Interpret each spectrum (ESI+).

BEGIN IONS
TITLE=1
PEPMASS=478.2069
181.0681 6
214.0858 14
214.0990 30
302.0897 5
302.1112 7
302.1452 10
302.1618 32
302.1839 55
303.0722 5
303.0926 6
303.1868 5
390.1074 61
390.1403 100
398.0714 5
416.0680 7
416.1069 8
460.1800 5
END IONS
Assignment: Ion formula probably C24H32NO9+. A better scan would help confirm this. Some main peaks are unassigned, so the spectrum may be mixed. CE 35.

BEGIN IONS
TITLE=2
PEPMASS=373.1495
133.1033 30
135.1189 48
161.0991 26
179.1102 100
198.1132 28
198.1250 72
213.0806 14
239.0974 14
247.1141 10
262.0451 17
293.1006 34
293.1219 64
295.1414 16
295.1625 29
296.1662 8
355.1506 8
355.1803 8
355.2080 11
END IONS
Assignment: Ion formula probably C17H25O9+. Some main peaks are unassigned, so the spectrum may be mixed. CE 35.

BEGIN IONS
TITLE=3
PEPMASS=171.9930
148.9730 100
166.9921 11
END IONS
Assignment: Likely inorganic or metal-containing ion. Estimated probability 0.80. CE 35.

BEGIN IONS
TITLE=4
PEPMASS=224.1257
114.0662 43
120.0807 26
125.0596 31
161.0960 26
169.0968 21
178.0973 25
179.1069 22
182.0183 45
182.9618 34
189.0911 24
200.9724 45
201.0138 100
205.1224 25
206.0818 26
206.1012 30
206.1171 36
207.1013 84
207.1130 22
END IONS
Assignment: Composition C10H19NNaO3+; not identified further. This ion alone may not settle the call. Some main peaks are unassigned, so the spectrum may be mixed. CE 35.

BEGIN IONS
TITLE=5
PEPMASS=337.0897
161.0574 30 C8H10NaO2+
176.0706 10
181.0108 12 C6H6NaO5+
194.0813 7
199.0213 100 C6H8NaO6+
200.0247 4
213.0394 6 C9H9O6+
249.1174 9
265.0974 6
277.0900 6
278.1028 15
293.0923 14
319.1500 5
320.1486 4
END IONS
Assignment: Ion formula probably C14H18NaO8+. Estimated probability 0.67. CE 35.

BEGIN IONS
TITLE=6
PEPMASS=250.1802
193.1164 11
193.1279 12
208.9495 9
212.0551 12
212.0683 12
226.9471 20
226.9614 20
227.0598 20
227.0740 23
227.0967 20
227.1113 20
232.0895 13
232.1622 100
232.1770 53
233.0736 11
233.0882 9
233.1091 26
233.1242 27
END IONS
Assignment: Ion formula probably C15H24NO2+. A better scan would help confirm this. Some main peaks are unassigned, so the spectrum may be mixed. CE 35.

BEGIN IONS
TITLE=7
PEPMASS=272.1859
83.0870 25 C6H11+
85.0299 100 C4H5O2+
111.0828 23
129.0940 6
214.1088 23 C10H16NO4+ loss of C4H10
214.1221 25
230.8981 7
230.9904 12
231.0136 17
231.0242 11
231.0389 10
248.8936 6
248.9094 7
254.0727 7
254.0928 9
254.1103 9
255.0938 6
255.1313 8
END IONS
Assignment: Ion formula probably C14H26NO4+. Estimated probability 0.86. CE 35.

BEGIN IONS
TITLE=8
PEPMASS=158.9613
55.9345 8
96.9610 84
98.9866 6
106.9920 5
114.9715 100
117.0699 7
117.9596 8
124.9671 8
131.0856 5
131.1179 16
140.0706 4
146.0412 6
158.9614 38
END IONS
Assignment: Likely inorganic or metal-containing ion. Estimated probability 0.80. CE 35.

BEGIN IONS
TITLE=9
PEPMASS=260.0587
121.0648 22 C8H9O+
138.0913 10 C8H12NO+
180.1019 100 C10H14NO2+ loss of SO3
181.1053 8
202.0168 4 C7H8NO4S+ loss of C3H6O
218.0481 45 C8H12NO4S+ loss of C2H2O
END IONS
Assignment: [M+H]+ of C10H13NO5S, probably [4-(2-acetamidoethyl)phenyl] hydrogen sulfate, CC(=O)NCCc1ccc(OS(=O)(=O)O)cc1. Class: Organic sulfuric acids and derivatives. Estimated probability 0.72. CE 35.
Candidates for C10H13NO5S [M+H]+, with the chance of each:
[4-(2-acetamidoethyl)phenyl] hydrogen sulfate, CC(=O)NCCc1ccc(OS(=O)(=O)O)cc1, p=72%
something else, p=28%

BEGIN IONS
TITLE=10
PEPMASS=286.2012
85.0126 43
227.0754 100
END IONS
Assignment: Ion formula probably C15H28NO4+. This ion alone may not settle the call. Some main peaks are unassigned, so the spectrum may be mixed. CE 35.

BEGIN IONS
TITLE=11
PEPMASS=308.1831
166.0837 4 C7H13NNaO2+
249.1096 100 C12H18NaO4+ loss of C3H9N
250.1130 8
END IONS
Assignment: A weak lead: CAR 8:1, C15H27NO4, [M+Na]+. Estimated probability 0.51. CE 35.

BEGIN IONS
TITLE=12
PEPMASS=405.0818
229.0495 100 C13H9O4+
230.0529 9
END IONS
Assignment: Ion C19H17O10+, likely [M+H]+ of C19H16O10; structure open. Estimated probability 0.96. CE 35.
Candidates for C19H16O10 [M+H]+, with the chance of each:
O=C(O)C1OC(Oc2ccc3c(c2)oc(=O)c2cc(O)ccc23)C(O)C(O)C1O, p=9%
Euxanthic acid, O=C(O)C1OC(Oc2ccc3oc4cccc(O)c4c(=O)c3c2)C(O)C(O)C1O, p=9%
urolithin A 8-O-glucuronide, O=C(O)C1OC(Oc2ccc3c(c2)c(=O)oc2cc(O)ccc23)C(O)C(O)C1O, p=6%
something else, p=76%

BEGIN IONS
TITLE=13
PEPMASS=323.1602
164.0705 14 C9H10NO2+
182.0811 100 C9H12NO3+
183.0846 7
192.0807 4 C14H10N+
226.1050 5
249.0656 6
283.0854 5
294.8943 15
301.0958 7
306.1326 6 C16H20NO5+ loss of NH3
END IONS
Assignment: Ion formula probably C16H23N2O5+. Estimated probability 0.71. CE 35.

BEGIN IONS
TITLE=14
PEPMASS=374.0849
176.0818 6
197.1150 49
198.0525 64 C10H9NNaO2+
198.1187 5
199.0559 5
240.0629 5 C12H11NNaO3+
245.1857 11
248.1278 5
264.0630 15 C14H11NNaO3+
294.0747 5 C15H13NNaO4+ loss of CH4O4
355.1368 4
356.0738 100 C16H15NNaO7+ loss of H2O
357.0775 9
END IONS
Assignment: Ion formula probably C16H17NNaO8+. Estimated probability 0.54. CE 35.

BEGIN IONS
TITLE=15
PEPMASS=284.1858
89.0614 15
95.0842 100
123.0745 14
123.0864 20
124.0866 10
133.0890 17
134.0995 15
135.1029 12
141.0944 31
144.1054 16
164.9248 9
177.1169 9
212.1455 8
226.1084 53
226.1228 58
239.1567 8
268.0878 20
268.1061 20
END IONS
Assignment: Ion formula probably C15H26NO4+. Some main peaks are unassigned, so the spectrum may be mixed. CE 35.
